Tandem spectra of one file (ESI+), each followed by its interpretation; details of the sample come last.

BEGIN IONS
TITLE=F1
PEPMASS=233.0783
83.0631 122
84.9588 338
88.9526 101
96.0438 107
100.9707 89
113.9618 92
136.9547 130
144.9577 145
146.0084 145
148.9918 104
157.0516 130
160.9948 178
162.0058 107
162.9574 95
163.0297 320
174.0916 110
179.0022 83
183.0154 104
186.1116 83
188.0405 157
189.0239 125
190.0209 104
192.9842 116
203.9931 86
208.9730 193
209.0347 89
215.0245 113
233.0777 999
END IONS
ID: Composition C11H14NaO4+; not identified further. Another ion of the same compound would help confirm this. Much of the strong signal is not assigned to this ion. Eluted at 40 s.

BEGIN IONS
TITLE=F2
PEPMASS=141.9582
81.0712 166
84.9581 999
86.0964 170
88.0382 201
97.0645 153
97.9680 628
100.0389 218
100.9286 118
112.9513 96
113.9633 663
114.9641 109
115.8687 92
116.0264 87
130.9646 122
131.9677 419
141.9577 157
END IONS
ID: Losses from the precursor: CO to 113.9633, CO2 to 97.9680. Eluted at 40 s.

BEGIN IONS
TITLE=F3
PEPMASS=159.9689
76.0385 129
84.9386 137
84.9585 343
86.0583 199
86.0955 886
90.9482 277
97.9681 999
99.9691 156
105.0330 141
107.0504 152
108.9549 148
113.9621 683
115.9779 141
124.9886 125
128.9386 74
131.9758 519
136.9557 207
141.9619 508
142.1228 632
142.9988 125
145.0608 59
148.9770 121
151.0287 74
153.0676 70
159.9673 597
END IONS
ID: Ion formula probably C4H2NO4S+. A better scan would help confirm this. Eluted at 40 s.

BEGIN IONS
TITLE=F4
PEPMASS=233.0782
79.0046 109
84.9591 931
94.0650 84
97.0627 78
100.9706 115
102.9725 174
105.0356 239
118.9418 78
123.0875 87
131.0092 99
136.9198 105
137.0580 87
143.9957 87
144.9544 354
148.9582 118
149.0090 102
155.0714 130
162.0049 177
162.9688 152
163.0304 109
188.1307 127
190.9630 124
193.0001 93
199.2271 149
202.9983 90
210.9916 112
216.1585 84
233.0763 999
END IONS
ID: Ion formula probably C11H14NaO4+. Another ion of the same compound would help confirm this. Much of the strong signal is not assigned to this ion. Eluted at 40 s.

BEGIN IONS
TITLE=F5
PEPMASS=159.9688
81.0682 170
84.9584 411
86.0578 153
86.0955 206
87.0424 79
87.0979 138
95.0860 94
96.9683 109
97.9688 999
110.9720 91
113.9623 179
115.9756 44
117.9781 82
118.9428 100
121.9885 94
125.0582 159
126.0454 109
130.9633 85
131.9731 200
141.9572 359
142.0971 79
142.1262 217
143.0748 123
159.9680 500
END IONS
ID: Reads as inorganic or metal-containing ion. A better scan would help confirm this. (p = 0.75). Eluted at 41 s.

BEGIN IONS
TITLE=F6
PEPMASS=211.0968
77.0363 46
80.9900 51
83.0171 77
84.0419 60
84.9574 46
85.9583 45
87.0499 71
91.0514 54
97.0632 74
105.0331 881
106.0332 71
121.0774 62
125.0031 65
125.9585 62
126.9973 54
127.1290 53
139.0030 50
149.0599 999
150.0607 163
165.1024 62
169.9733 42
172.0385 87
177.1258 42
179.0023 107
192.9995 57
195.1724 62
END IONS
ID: [M+H]+ of C11H14O4, probably 2-(2-Hydroxyethoxy)ethyl benzoate, O=C(OCCOCCO)c1ccccc1. Likely class: Benzene and substituted derivatives. A better scan would help confirm this. (p = 0.77). Eluted at 41 s.
Possible structures for C11H14O4 [M+H]+ (probability): 2-(2-Hydroxyethoxy)ethyl benzoate, O=C(OCCOCCO)c1ccccc1, p=0.77 | something else, p=0.23
Peak assignments: 149.0599: C9H9O2+ (piece *CCOC(=O)c1ccccc1) | 105.0331: C7H5O+ benzoyl

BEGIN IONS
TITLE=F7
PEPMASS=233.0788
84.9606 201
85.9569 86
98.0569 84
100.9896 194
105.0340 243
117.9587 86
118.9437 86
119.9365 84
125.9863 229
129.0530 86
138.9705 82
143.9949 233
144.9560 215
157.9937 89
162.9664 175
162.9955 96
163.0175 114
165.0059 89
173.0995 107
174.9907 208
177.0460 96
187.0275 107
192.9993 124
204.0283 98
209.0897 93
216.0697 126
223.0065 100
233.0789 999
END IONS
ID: Ion formula probably C11H14NaO4+. Another ion of the same compound would help confirm this. Much of the strong signal is not assigned to this ion. Eluted at 42 s.

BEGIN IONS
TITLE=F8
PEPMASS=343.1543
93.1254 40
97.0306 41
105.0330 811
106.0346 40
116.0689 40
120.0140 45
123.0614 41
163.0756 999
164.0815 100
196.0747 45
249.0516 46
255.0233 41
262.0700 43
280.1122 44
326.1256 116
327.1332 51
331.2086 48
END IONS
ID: [M+H]+ of C20H22O5; a weak lead is Di(propylene glycol) dibenzoate, CC(COCC(C)OC(=O)c1ccccc1)OC(=O)c1ccccc1 or something close to it. A better scan would help confirm this. (p = 0.69). Eluted at 43 s.
Possible structures for C20H22O5 [M+H]+ (probability): Di(propylene glycol) dibenzoate, CC(COCC(C)OC(=O)c1ccccc1)OC(=O)c1ccccc1, p=0.39 | 2-(2-benzoyloxypropoxy)propyl benzoate, CC(COC(=O)c1ccccc1)OCC(C)OC(=O)c1ccccc1, p=0.07 | 3-(3-benzoyloxypropoxy)propyl benzoate, O=C(OCCCOCCCOC(=O)c1ccccc1)c1ccccc1, p=0.06 | something else, p=0.48
Peak assignments: 163.0756: C10H11O2+ | 105.0330: C7H5O+

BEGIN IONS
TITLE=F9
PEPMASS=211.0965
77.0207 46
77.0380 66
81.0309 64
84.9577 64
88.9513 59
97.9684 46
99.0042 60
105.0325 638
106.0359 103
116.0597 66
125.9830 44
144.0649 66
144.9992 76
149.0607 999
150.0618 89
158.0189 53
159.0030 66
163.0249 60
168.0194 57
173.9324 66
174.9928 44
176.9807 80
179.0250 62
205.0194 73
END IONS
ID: Composition C11H15O4+; not identified further. A better scan would help confirm this. Eluted at 43 s.

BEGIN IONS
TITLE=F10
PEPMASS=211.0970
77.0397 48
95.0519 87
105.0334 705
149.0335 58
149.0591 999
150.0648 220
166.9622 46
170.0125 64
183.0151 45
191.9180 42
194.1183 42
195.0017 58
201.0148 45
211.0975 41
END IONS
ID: [M+H]+ of C11H14O4, probably 2-(2-Hydroxyethoxy)ethyl benzoate, O=C(OCCOCCO)c1ccccc1. Likely class: Benzene and substituted derivatives. A better scan would help confirm this. (p = 0.76). Eluted at 44 s.
Possible structures for C11H14O4 [M+H]+ (probability): 2-(2-Hydroxyethoxy)ethyl benzoate, O=C(OCCOCCO)c1ccccc1, p=0.76 | something else, p=0.24
Peak assignments: 211.0975: C11H15O4+ (precursor) | 149.0591: C9H9O2+ (piece *CCOC(=O)c1ccccc1) | 105.0334: C7H5O+ benzoyl

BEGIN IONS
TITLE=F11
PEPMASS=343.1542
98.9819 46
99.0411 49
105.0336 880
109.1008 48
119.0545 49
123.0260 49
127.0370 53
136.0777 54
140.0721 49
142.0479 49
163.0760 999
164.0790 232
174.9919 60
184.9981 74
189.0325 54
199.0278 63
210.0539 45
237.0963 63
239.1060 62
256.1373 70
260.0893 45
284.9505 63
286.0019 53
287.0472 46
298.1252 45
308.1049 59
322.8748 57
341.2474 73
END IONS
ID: Composition C20H23O5+; not identified further. Eluted at 44 s.

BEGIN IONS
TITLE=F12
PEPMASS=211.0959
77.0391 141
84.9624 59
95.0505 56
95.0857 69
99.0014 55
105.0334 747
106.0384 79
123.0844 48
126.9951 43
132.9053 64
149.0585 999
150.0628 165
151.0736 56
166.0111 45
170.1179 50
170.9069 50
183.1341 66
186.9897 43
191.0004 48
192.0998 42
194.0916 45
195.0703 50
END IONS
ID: [M+H]+ of C11H14O4; best candidate, uncertain: 2-(2-Hydroxyethoxy)ethyl benzoate, O=C(OCCOCCO)c1ccccc1. A better scan would help confirm this. (p = 0.64). Eluted at 45 s.
Possible structures for C11H14O4 [M+H]+ (probability): 2-(2-Hydroxyethoxy)ethyl benzoate, O=C(OCCOCCO)c1ccccc1, p=0.64 | something else, p=0.36
Peak assignments: 149.0585: C9H9O2+ (loss of C2H6O2) | 105.0334: C7H5O+ | 95.0857: C7H11+ | 77.0391: C6H5+

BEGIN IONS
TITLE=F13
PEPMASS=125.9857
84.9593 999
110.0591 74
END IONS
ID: Likely calcium adduct ion: CaC3H4NO2+. A better scan would help confirm this. (p = 0.82). Eluted at 46 s.

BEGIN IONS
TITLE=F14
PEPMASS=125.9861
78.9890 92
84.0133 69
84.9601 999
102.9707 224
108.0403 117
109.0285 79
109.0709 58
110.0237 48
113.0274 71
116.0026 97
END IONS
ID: Likely calcium adduct ion: CaC3H4NO2+. (p = 0.65). Eluted at 47 s.

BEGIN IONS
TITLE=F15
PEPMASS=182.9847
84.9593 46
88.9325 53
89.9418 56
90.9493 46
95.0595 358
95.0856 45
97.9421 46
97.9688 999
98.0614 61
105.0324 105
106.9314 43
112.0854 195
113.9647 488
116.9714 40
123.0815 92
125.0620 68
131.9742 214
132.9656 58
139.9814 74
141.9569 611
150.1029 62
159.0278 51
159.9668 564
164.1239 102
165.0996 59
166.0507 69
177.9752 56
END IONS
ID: Reads as inorganic or metal-containing ion. (p = 0.80). Eluted at 47 s.

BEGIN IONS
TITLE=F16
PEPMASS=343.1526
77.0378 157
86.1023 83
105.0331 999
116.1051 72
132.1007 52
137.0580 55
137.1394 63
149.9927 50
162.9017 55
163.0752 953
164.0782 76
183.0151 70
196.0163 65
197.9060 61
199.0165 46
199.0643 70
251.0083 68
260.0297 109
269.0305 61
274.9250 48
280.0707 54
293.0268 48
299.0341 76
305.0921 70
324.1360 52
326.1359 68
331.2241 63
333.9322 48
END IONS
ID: Likely Di(propylene glycol) dibenzoate, CC(COCC(C)OC(=O)c1ccccc1)OC(=O)c1ccccc1 or a close isomer (C20H22O5, [M+H]+). (p = 0.75). Eluted at 48 s.
Possible structures for C20H22O5 [M+H]+ (probability): Di(propylene glycol) dibenzoate, CC(COCC(C)OC(=O)c1ccccc1)OC(=O)c1ccccc1, p=0.43 | 3-(2-benzoyloxypropoxy)propyl benzoate, CC(COCCCOC(=O)c1ccccc1)OC(=O)c1ccccc1, p=0.10 | 2-(2-benzoyloxypropoxy)propyl benzoate, CC(COC(=O)c1ccccc1)OCC(C)OC(=O)c1ccccc1, p=0.09 | something else, p=0.38
Peak assignments: 163.0752: C10H11O2+ | 105.0331: C7H5O+ | 77.0378: C6H5+

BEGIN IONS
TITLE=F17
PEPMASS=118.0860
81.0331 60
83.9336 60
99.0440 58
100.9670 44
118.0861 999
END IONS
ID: Ion formula probably C5H12NO2+. Eluted at 48 s.

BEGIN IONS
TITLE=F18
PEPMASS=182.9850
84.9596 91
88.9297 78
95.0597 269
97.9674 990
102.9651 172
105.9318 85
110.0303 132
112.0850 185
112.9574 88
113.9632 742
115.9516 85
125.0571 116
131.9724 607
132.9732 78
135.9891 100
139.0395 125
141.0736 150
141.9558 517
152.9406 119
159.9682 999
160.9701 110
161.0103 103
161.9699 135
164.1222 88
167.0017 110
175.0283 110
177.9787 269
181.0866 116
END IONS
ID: Reads as inorganic or metal-containing ion. (p = 0.80). Eluted at 48 s.

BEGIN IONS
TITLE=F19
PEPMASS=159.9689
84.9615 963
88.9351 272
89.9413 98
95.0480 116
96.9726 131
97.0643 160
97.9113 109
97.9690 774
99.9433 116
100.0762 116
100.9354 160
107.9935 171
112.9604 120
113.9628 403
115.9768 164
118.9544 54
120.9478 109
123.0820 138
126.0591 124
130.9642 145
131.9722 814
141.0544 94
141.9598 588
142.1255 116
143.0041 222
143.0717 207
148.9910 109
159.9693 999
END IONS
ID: Ion formula probably C4H2NO4S+. A better scan would help confirm this. Eluted at 48 s.

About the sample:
Organism: Homo sapiens
MS platform: maXis
Preparation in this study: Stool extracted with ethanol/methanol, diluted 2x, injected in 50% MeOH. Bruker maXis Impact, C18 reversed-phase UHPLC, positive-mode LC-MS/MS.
Clinical group: vaginal birth
Extract: 90% EtOH
Treatment: antibiotic use within <1 month
Material: stool
Project: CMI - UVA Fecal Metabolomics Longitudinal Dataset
